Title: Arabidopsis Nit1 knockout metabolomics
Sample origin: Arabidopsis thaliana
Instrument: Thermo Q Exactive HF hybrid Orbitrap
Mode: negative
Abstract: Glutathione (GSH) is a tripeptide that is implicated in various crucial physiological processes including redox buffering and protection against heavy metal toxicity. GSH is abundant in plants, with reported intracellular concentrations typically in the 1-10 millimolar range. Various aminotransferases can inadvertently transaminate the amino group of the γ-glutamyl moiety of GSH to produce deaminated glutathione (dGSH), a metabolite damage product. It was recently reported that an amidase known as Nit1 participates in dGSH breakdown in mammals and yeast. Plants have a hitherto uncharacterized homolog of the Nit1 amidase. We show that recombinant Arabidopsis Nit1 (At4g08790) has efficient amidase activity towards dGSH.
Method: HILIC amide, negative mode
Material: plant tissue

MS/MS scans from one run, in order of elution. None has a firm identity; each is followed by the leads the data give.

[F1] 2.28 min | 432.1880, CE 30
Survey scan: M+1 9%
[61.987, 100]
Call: Best ion formula, uncertain: C19H30NO10-. A better scan would help confirm this.

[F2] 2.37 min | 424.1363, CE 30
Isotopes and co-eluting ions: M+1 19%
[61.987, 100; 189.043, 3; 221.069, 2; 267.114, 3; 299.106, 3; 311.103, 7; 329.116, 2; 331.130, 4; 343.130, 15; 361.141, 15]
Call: Ranked ion formulas (unconfirmed): C15H26N3O9S-, score 0.08.

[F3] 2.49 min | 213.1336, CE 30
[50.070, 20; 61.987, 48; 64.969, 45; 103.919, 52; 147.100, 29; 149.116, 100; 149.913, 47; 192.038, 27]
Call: Neutral losses: CH2O2 + H2O to 149.116. Small ions: 149.116 C7H17O3-.
